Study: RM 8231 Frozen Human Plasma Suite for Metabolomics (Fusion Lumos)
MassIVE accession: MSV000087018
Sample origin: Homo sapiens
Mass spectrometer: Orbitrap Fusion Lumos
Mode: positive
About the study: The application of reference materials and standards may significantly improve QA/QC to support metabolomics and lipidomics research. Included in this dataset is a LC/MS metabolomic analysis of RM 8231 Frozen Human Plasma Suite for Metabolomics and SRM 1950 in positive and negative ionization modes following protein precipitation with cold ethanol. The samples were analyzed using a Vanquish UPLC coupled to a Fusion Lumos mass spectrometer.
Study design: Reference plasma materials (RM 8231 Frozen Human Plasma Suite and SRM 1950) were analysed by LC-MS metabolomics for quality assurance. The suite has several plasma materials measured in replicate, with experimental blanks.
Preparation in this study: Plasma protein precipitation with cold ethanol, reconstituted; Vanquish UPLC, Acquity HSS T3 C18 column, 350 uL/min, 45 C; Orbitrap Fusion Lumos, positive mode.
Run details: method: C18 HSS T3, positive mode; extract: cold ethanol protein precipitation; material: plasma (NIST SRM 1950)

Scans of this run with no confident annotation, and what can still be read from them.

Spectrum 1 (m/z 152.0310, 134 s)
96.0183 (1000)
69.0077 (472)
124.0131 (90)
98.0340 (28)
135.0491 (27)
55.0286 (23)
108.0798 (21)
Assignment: Tentatively Pyroglutamic acid, O=C1CCC(C(=O)O)N1 (C5H7NO3, [M+Na]+). Likely class: Carboxylic acids and derivatives. Another ion of the same compound would help confirm this.

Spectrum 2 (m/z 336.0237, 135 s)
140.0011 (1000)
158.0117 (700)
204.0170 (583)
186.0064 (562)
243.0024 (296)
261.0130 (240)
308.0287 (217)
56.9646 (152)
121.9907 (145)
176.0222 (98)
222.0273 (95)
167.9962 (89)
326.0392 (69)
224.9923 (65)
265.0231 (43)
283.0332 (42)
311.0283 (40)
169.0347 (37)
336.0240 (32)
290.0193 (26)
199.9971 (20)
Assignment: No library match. No formula scored well. Mass differences fit CO to 308.0287.

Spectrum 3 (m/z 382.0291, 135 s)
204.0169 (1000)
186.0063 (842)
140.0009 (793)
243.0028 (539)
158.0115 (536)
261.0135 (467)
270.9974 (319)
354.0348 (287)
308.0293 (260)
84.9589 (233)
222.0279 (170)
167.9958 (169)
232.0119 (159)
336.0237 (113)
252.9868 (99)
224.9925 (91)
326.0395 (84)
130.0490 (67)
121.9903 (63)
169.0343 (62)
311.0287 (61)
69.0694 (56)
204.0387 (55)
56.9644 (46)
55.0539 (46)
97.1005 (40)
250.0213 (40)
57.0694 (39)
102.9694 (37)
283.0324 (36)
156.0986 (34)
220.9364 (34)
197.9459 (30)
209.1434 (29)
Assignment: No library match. No formula scored well. Mass differences fit CH2O2 to 336.0237. Low-mass fragments fit 130.0490 C5H8NO3+, 69.0694 C5H9+.

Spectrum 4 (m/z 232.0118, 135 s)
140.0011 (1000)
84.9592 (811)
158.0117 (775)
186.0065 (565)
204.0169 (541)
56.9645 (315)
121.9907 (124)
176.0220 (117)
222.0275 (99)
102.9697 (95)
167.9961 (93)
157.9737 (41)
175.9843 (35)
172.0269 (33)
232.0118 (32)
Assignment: Probably not a sample metabolite as such: calcium adduct ion, CaC6H10NO6+.

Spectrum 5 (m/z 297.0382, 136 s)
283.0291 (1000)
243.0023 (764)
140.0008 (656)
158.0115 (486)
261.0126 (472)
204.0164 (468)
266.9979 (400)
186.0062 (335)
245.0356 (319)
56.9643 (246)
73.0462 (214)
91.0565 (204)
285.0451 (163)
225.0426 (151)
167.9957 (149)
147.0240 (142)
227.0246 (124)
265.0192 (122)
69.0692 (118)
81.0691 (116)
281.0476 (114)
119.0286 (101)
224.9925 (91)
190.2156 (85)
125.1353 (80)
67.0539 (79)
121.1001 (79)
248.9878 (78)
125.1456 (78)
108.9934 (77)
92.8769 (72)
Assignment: Probably not a sample metabolite as such: calcium adduct ion, CaC10H13N2O6+. This scan alone may not settle the call.

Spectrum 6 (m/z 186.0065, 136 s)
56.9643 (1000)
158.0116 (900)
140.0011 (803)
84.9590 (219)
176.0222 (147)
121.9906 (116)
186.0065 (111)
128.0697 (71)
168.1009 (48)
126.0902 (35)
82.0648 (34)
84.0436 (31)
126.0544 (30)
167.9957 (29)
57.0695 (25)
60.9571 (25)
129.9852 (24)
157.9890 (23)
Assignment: Probably not a sample metabolite as such: calcium adduct ion, CaC5H8NO4+.

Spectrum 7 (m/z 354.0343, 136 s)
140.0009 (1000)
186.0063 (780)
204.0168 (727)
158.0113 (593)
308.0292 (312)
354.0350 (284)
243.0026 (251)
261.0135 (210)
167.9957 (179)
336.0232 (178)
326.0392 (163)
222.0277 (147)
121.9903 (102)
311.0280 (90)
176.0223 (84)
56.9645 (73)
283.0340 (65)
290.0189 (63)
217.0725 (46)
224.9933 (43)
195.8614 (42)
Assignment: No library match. No formula scored well. Mass differences fit H2O to 336.0232, CO to 326.0392, CH2O2 to 308.0292.

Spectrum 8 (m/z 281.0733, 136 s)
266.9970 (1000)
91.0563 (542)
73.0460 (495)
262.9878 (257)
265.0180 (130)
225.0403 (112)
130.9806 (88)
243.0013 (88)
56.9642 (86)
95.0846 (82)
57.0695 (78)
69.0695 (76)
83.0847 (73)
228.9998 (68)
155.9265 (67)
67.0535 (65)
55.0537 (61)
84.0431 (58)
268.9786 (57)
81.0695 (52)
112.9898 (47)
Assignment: Composition C10H14N2NaO6+; not identified further. Another ion of the same compound would help confirm this. Some main peaks are unassigned, so the spectrum may be mixed.

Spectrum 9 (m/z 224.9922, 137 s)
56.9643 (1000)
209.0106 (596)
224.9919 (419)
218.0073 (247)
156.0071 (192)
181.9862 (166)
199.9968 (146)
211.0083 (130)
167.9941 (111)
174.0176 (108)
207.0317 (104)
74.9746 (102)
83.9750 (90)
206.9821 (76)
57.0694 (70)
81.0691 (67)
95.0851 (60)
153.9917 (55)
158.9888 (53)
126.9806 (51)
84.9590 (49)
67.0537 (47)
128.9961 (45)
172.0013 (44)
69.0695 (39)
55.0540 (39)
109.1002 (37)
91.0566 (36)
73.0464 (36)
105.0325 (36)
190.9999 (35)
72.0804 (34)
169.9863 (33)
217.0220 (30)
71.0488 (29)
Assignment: Probably not a sample metabolite as such: calcium adduct ion, CaC5H5N4O4+.

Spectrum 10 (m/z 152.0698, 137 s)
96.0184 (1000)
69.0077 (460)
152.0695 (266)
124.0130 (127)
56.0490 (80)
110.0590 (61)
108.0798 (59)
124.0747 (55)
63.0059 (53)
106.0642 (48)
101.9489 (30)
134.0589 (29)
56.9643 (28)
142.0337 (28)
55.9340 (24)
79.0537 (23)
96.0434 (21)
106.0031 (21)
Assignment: Composition C8H10NO2+; not identified further. This scan alone may not settle the call. Some main peaks are unassigned, so the spectrum may be mixed.

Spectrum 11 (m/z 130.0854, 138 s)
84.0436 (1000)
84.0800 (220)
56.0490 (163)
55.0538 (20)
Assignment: C6H12NO2+; most likely C6H11NO2 as [M+H]+. No structure assigned.
Peak assignments: 56.0490 C3H6N+ loss of C3H6O2; 84.0436 C4H6NO+ loss of C2H6O; 84.0800 C5H10N+ loss of CH2O2

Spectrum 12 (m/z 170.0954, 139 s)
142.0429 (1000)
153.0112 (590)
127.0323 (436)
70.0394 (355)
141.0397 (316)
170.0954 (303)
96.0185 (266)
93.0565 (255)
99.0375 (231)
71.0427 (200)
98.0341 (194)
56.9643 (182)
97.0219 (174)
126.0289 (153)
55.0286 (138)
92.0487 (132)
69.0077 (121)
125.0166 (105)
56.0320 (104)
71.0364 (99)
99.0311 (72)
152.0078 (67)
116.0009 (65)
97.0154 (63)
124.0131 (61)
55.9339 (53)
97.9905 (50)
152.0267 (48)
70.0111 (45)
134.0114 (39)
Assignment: Composition C12H12N+; not identified further. Some main peaks are unassigned, so the spectrum may be mixed.

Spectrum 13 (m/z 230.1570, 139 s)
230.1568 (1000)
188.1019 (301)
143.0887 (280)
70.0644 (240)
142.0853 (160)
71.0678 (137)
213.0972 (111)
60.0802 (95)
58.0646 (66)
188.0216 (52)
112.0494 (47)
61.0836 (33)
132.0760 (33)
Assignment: Composition C11H21N2O3+; not identified further. What was isolated is the M+1 isotope of that ion.

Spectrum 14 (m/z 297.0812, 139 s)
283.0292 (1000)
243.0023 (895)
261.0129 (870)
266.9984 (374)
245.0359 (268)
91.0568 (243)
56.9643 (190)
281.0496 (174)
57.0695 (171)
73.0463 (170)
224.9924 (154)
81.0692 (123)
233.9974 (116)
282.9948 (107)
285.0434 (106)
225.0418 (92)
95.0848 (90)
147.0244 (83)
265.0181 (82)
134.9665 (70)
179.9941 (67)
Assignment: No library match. No formula scored well. Low-mass fragments fit 95.0848 C7H11+, 81.0692 C6H9+, 57.0695 C4H9+.

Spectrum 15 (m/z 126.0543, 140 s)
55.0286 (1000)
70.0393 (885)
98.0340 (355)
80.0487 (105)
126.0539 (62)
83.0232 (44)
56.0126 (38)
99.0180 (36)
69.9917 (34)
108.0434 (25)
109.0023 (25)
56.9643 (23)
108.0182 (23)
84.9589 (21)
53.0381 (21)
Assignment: Composition C6H8NO2+; not identified further. This scan alone may not settle the call. Some main peaks are unassigned, so the spectrum may be mixed.

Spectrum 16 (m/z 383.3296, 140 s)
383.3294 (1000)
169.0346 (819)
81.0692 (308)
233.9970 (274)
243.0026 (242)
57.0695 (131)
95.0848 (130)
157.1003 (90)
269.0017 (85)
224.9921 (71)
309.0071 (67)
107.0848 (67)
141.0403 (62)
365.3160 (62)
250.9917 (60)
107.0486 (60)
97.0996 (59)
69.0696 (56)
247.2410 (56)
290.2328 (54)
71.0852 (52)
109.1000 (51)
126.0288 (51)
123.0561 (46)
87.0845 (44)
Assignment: Tentative composition C27H43O+.
